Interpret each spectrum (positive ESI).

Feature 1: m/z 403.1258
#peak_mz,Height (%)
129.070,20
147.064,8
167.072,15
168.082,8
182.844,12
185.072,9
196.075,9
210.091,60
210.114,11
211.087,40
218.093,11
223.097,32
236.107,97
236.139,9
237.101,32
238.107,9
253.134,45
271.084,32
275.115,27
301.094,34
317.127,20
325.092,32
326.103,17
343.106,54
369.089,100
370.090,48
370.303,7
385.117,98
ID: Ion formula probably C21H18F3N2O3+. Retention 526 s.
Structure candidates for C21H17F3N2O3 [M+H]+, most likely first: COc1cccc(-c2ncc(Nc3ccc(C(F)(F)F)cc3C(=O)O)cc2C)c1: 0.21; COc1cccc(-c2ncc(Nc3ccc(C)cc3C(=O)O)cc2C(F)(F)F)c1: 0.05; none of these: 0.74
Peak assignments: 326.103 C19H13F3N2+•; 325.092 C19H12F3N2+; 317.127 C20H17N2O2+; 301.094 C17H12F3N2+; 237.101 C15H13N2O+; 218.093 C13H14O3+•; 210.114 C14H14N2+•; 196.075 C13H10NO+; 167.072 C12H9N+•

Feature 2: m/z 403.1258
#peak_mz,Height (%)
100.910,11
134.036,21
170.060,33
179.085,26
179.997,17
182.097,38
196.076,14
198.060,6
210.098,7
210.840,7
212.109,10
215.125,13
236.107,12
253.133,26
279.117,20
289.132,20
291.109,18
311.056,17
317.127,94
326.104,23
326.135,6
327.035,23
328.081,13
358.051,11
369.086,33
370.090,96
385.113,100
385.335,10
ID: Ion formula probably C21H18F3N2O3+. Retention 528 s.
Structure candidates for C21H17F3N2O3 [M+H]+, most likely first: COc1cccc(-c2ncc(Nc3ccc(C(F)(F)F)cc3C(=O)O)cc2C)c1: 0.14; COc1cccc(-c2ncc(Nc3ccc(C)cc3C(=O)O)cc2C(F)(F)F)c1: 0.03; none of these: 0.83
Peak assignments: 385.113 C21H16F3N2O2+; 370.090 C20H13F3N2O2+•; 326.135 C20H18F2NO+; 326.104 C18H15FN2O3+•; 311.056 C18H8F3NO+•; 291.109 C16H14F3N2+; 289.132 C19H17N2O+; 279.117 C19H16FO+; 179.085 C14H11+

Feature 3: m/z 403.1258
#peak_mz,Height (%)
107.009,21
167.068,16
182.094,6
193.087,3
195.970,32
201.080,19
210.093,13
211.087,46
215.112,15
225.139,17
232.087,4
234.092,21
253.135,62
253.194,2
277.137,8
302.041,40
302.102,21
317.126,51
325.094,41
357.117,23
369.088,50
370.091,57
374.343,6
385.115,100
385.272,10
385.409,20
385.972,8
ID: Ion formula probably C21H18F3N2O3+. Retention 531 s.
Structure candidates for C21H17F3N2O3 [M+H]+, most likely first: COc1cccc(-c2ncc(Nc3ccc(C(F)(F)F)cc3C(=O)O)cc2C)c1: 0.10; none of these: 0.90
Peak assignments: 385.115 C21H16F3N2O2+; 370.091 C20H13F3N2O2+•; 357.117 C20H17F2NO3+•; 325.094 C19H12F3N2+; 317.126 C18H16F3N2+; 302.102 C17H13F3N2+•; 302.041 C16H7F3NO2+; 277.137 C20H18F+; 167.068 C7H10F3O+

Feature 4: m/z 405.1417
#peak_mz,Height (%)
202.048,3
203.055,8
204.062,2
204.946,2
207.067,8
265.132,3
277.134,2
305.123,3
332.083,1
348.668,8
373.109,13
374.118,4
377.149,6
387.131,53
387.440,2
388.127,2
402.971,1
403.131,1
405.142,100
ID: C21H22N2NaO5+; most likely C21H22N2O5 as [M+Na]+. No structure assigned. Retention 536 s.
Peak assignments: 405.142 precursor; 387.131 C21H20N2NaO4+; 265.132 C17H17N2O+; 207.067 C14H9NO+•; 204.062 C9H11NNaO3+; 203.055 C9H10NNaO3+•; 202.048 C9H9NNaO3+

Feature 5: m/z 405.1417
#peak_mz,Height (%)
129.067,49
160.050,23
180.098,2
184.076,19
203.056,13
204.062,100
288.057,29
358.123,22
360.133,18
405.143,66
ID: C21H22N2NaO5+; most likely C21H22N2O5 as [M+Na]+. No structure assigned. A better scan would help confirm this. Retention 536 s.
Peak assignments: 405.143 precursor; 204.062 C9H11NNaO3+; 184.076 C12H10NO+; 160.050 C8H9NaO2+•

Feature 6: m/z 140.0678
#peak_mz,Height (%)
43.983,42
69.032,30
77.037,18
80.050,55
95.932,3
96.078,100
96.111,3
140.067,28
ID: C5H11NNaO2+; most likely C5H11NO2 as [M+Na]+. No structure assigned. A better scan would help confirm this. Retention 537 s.
Peak assignments: 140.067 precursor; 96.078 C4H11NNa+; 80.050 C5H6N+

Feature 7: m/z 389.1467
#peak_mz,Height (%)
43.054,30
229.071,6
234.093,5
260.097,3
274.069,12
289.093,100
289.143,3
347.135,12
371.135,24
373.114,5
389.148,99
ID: Composition C21H22N2NaO4+; not identified further. This ion alone may not settle the call. Retention 543 s.

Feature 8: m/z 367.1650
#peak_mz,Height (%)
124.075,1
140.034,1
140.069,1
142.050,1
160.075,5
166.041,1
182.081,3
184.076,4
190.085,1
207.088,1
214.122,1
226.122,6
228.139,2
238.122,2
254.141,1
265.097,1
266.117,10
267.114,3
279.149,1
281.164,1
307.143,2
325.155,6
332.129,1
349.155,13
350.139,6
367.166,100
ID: Neutral losses: H2O to 349.155, C2H2O to 325.155, C2H4O2 to 307.143, C5H7NO3 to 238.122. Tentative formulas, best first: C21H23N2O4+ (score 0.86, explains 88%); C16H28N2NaO4S+ (score 0.13, explains 94%). The first would be C21H22N2O4 as [M+H]+. Under C21H23N2O4+: main product ions: 350.139 C21H20NO4+, 349.155 C21H21N2O3+, 332.129 C21H18NO3+, 325.155 C19H21N2O3+, 307.143 C19H19N2O2+, 281.164 C18H21N2O+, 279.149 C18H19N2O+, 266.117 C17H16NO2+, 265.097 C16H13N2O2+, 238.122 C16H16NO+, 226.122 C15H16NO+, 214.122 C14H16NO+, 184.076 C12H10NO+, 182.081 C9H12NO3+, 160.075 C10H10NO+, 142.050 C6H8NO3+, 140.034 C6H6NO3+, 124.075 C7H10NO+. Retention 543 s.

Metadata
Source: Aspergillus section Flavi
Acquired on: Agilent Quadrupole Time-of-Flight LC/MS
Study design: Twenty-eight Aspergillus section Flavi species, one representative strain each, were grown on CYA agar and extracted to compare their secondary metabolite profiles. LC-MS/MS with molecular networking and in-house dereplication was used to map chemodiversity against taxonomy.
Time: 7 days
Medium: Czapek yeast agar (CYA)
Extract: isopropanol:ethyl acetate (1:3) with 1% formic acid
Material: agar culture plugs
Project: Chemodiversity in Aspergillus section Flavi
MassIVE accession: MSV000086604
